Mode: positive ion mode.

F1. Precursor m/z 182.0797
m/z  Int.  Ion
81.0598  6
84.0779  6
108.9598  7
122.0592  6  C7H8NO+ loss of C2H4O2
129.1056  9
136.0737  41
140.0933  8
140.9411  6
141.9579  17
158.1099  7
159.9647  9
160.9625  10
161.9028  10
163.0756  6
164.0690  100  C9H10NO2+ loss of H2O
164.9647  6
167.1122  7
182.0829  13
Assignment: Ion C9H12NO3+, likely [M+H]+ of C9H11NO3; structure open. A better scan would help confirm this. Confidence 0.80. RT = 131 s

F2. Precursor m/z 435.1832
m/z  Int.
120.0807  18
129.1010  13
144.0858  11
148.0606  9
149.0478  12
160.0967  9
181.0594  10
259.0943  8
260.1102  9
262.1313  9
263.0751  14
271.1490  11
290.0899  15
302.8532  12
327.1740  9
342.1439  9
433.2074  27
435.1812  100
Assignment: Low-mass fragments fit 160.0967 C7H14NO3+, 120.0807 C8H10N+. Commonly read as 120.0807 (phenylalanine immonium), though other structures fit. RT = 139 s

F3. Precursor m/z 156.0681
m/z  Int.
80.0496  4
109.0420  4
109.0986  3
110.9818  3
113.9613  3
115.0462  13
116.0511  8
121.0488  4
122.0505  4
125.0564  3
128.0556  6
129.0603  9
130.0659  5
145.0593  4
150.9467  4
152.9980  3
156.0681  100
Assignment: Unknown. RT = 157 s

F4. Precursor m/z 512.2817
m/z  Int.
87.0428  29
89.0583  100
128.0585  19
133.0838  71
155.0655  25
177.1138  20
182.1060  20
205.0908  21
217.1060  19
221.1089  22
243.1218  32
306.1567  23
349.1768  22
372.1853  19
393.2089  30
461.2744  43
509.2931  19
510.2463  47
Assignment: Low-mass fragments fit 89.0583 C4H9O2+, 87.0428 C4H7O2+. Commonly read as 89.0583 (polyethylene glycol unit), though other structures fit. RT = 160 s

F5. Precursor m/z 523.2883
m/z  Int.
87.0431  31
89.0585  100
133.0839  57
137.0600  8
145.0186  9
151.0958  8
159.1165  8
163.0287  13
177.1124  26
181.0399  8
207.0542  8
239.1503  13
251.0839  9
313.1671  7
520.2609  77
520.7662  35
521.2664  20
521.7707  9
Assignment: Low-mass fragments fit 159.1165 C12H15+, 89.0585 C4H9O2+, 87.0431 C4H7O2+. Commonly read as 89.0585 (polyethylene glycol unit), though other structures fit. RT = 160 s

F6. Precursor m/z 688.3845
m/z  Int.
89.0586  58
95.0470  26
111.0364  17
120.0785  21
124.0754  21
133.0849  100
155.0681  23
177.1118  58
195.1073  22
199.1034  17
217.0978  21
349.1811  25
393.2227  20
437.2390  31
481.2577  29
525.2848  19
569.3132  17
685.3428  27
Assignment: Low-mass fragments fit 124.0754 C7H10NO+, 89.0586 C4H9O2+. Commonly read as 89.0586 (polyethylene glycol unit), though other structures fit. RT = 166 s

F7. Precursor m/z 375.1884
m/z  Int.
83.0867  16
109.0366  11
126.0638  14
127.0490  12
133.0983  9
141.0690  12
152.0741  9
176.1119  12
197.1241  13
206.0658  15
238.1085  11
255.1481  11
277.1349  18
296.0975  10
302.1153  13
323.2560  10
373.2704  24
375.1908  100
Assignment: Low-mass fragments fit 141.0690 C11H9+, 127.0490 C5H7N2O2+. RT = 171 s

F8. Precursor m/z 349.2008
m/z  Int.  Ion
143.0804  3
187.1503  3
206.1238  3
225.1558  7
233.1451  3
257.1924  3
267.1732  4  C19H23O+ loss of CH6O4
271.0638  3
285.1852  25
286.1860  8
295.1714  6
303.1757  4
313.1827  9
331.1895  100  C20H27O4+ loss of H2O
332.1962  29  C20H28O4+•
333.2050  6
347.1983  5
349.1978  11  C20H29O5+ precursor
Assignment: Ion C20H29O5+, likely [M+H]+ of C20H28O5; structure open. Confidence 0.88. RT = 183 s

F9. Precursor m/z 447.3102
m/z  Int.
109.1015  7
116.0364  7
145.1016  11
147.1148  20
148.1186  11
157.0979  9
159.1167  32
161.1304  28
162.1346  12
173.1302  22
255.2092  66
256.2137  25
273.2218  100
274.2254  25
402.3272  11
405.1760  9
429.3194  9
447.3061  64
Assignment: Best ion formula, uncertain: C27H43O5+. A better scan would help confirm this. RT = 305 s

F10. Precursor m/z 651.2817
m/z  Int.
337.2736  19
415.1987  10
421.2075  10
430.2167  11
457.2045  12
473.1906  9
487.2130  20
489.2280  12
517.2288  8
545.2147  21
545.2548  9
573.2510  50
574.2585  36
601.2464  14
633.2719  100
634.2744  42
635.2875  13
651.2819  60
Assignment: Precursor loses C6H10O5 to 489.2280. RT = 409 s

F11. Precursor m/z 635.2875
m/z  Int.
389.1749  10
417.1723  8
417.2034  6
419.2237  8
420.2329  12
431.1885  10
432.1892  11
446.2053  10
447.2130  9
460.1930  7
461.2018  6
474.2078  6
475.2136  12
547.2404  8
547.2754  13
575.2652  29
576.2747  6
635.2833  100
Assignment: Precursor loses C2H4O2 to 575.2652. RT = 428 s

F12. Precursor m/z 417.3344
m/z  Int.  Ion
111.0820  6
115.0544  11  C9H7+
119.0823  7
133.1008  6  C10H13+
147.1150  26  C11H15+
151.0740  100  C9H11O2+
152.0727  12
159.1151  7  C12H15+
161.1330  13
173.1304  8  C13H17+
181.0145  6
191.1086  9
255.2102  17  C19H27+
255.2687  6
256.2204  7
273.2235  63
274.2253  11
417.3340  34  C27H45O3+ precursor
Assignment: Ion formula C27H45O3+; adduct and structure open. A better scan would help confirm this. Confidence 0.97. RT = 431 s.
Candidates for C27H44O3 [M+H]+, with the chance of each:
  Tigogenin, CC1CCC2(OC1)OC1CC3C4CCC5CC(O)CCC5(C)C4CCC3(C)C1C2C 24%
  CC1CCC2(OC1)OC1CC3C4CCC5CCC(O)CC5(C)C4CCC3(C)C1C2C 13%
  CC1CCC2(OC1)OC1CC3C4CCC5C(O)CCCC5(C)C4CCC3(C)C1C2C 6%
  CC1CCC2(OC1)OC1CC3C4CCC5CCCCC5(C)C4CC(O)C3(C)C1C2C 5%
  something else 52%

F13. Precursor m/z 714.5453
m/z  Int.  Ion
107.0847  6  C8H11+
121.0971  6
250.2475  7
262.2511  100  C18H32N+
263.2520  22
265.2791  6
272.2530  10
280.2596  11
504.4785  12
516.4711  65
517.4802  41  C31H65O5+
518.4846  16
534.4884  81
535.4880  35
536.4944  7
694.5651  6
696.5351  62  C40H74NO8+ loss of H2O
697.5367  27
Assignment: Tentatively the lipid HexCer 34:2;O3 (C40H75NO9, [M+H]+). A better scan would help confirm this. Confidence 0.91. RT = 484 s

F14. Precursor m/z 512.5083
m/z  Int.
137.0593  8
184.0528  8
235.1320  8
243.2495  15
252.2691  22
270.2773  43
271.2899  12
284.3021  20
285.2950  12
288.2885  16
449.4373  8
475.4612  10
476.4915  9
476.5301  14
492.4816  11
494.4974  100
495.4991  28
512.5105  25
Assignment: Precursor loses HCl to 476.5301. RT = 543 s

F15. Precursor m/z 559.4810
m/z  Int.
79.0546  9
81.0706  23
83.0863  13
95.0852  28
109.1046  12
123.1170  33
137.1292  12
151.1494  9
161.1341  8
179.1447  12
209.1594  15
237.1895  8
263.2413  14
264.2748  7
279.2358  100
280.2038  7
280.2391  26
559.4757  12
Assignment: Low-mass fragments fit 123.1170 C9H15+, 95.0852 C7H11+, 79.0546 C6H7+. RT = 552 s

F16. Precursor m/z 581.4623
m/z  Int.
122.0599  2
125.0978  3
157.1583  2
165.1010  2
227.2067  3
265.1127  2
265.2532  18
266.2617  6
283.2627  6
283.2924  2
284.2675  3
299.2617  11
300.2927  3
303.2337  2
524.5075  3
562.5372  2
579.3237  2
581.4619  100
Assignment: Low-mass fragments fit 157.1583 C10H21O+, 122.0599 C7H8NO+. RT = 553 s

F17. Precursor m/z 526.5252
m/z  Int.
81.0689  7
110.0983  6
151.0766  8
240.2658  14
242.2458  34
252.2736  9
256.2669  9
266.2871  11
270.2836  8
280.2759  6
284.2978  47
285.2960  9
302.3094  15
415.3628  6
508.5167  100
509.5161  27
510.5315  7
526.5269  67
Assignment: Low-mass fragments fit 81.0689 C6H9+. RT = 561 s

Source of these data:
Sample origin: Homo sapiens
Mass spectrometer: maXis
Study design: Fecal samples from a twin cohort were analysed by untargeted LC-MS to find non-invasive biomarkers of disease severity in non-alcoholic fatty liver disease. Healthy participants are compared with people with liver cirrhosis.
Clinical group: healthy
Material: feces
Extract: methanol-water (1:1)
Method: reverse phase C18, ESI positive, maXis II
Data set: twin study
